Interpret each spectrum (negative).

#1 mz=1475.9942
[78.9576,15%]
[105.0812,11%]
[124.1100,9%]
[152.9952,19%]
[241.3043,10%]
[279.2321,63%] [C18H31O2-]
[281.2482,100%] [C18H33O2-]
[304.2456,51%]
[1108.3583,12%]
[1475.9778,18%] [C81H146NaO17P2- (precursor)]
Likely formula C81H148O17P2 ([M+Na-2H]-, ion C81H146NaO17P2-). Class: Glycerophospholipids. This ion alone may not settle the call. Estimated probability 0.72. RT = 9.2 min Energy setting: 30.

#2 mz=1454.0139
[78.9579,44%]
[80.0889,6%]
[91.9794,5%]
[152.9951,61%] [C3H6O5P-]
[279.2326,62%] [C18H31O2-]
[281.2484,100%] [C18H33O2-]
[283.2643,19%] [C18H35O2-]
[304.2627,18%]
[395.6940,5%]
[417.2413,8%] [C21H38O6P-]
[584.9468,6%]
[652.7300,5%]
[697.4807,23%]
[699.5076,6%]
[711.5251,7%]
[781.8657,5%]
[1063.3046,5%]
Likely formula C81H148O17P2 ([M-H]-, ion C81H147O17P2-). Class: Glycerophospholipids. Estimated probability 0.75. RT = 9.2 min Energy setting: 30.

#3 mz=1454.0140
[78.9579,32%]
[152.9949,70%] [C3H6O5P-]
[177.9115,15%]
[279.2332,24%] [C18H31O2-]
[281.2479,100%] [C18H33O2-]
[282.2496,15%]
[304.2442,87%]
[920.1826,15%]
[1144.4531,18%]
[1378.3564,15%]
Likely formula C81H148O17P2 ([M-H]-, ion C81H147O17P2-). Class: Glycerophospholipids. Estimated probability 0.71. RT = 9.3 min Energy setting: 30.

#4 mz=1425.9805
[137.9341,9%]
[152.9941,20%]
[255.2321,100%] [C16H31O2-]
[281.2492,54%] [C18H33O2-]
[304.2269,22%]
[831.4542,12%]
[939.9653,12%] [C68H123-]
[1425.9749,23%] [C79H143O17P2- (precursor)]
Best ion formula, uncertain: C79H143O17P2-. This scan alone may not settle the call. Estimated probability 0.73. RT = 9.3 min Energy setting: 30.

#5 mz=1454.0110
[78.9578,29%]
[152.9947,96%]
[255.2321,71%] [C16H31O2-]
[281.2491,100%] [C18H33O2-]
[283.2645,34%] [C18H35O2-]
[304.2454,87%]
[399.7396,15%]
[711.5189,22%]
[723.4899,20%]
[1453.9939,37%]
Best ion formula, uncertain: C81H147O17P2-. Class: Glycerophospholipids. This scan alone may not settle the call. Estimated probability 0.82. RT = 9.4 min Energy setting: 30.

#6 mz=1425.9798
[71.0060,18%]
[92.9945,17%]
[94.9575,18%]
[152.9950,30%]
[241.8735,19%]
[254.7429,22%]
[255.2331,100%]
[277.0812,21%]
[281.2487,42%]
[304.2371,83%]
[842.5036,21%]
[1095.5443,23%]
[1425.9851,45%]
Best ion formula, uncertain: C79H143O17P2-. RT = 9.4 min Energy setting: 30.

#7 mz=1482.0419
[78.9579,28%]
[81.0880,14%]
[91.0647,13%]
[152.9951,73%] [C3H6O5P-]
[279.2342,23%] [C18H31O2-]
[281.2489,100%] [C18H33O2-]
[304.2315,32%]
[304.2668,27%]
[417.2421,16%]
[529.8470,13%]
[711.6266,21%]
Best ion formula, uncertain: C83H151O17P2-. Estimated probability 0.62. RT = 9.4 min Energy setting: 30.

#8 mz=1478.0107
[77.0175,10%]
[169.2119,10%]
[171.9312,12%]
[191.2282,10%]
[281.2489,100%] [C18H33O2-]
[304.2246,22%]
[304.2652,22%]
[673.6797,13%]
[835.7281,12%]
[1091.0140,12%]
Tentatively the lipid CL 74:7 (C83H148O17P2, [M-H]-). Estimated probability 0.55. RT = 9.5 min Energy setting: 30.

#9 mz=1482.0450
[78.9579,46%]
[78.9629,11%]
[133.0294,13%] [C8H5O2-]
[152.9948,64%] [C3H6O5P-]
[264.8177,12%]
[279.2326,22%] [C18H31O2-]
[281.2496,100%] [C18H33O2-]
[304.2626,44%]
[309.2784,13%] [C20H37O2-]
[1181.9531,13%]
[1208.8232,14%] [C64H122O16P2-•]
Best ion formula, uncertain: C83H151O17P2-. Estimated probability 0.62. RT = 9.5 min Energy setting: 30.

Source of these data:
Sample origin: Homo sapiens
Instrument: Thermo Q Exactive HF hybrid Orbitrap
Preparation in this study: Cells extracted with methanol/MTBE; reversed-phase CSH C18 UHPLC with Q Exactive HF Orbitrap, positive and negative ESI; MS-DIAL processing.
Run details: material: iPSC-derived cardiomyocytes; genotype: HADHA mutant; method: reversed phase C18, negative mode; time: 12 days; treatment: fatty acid supplementation; mass range: highmz
Project: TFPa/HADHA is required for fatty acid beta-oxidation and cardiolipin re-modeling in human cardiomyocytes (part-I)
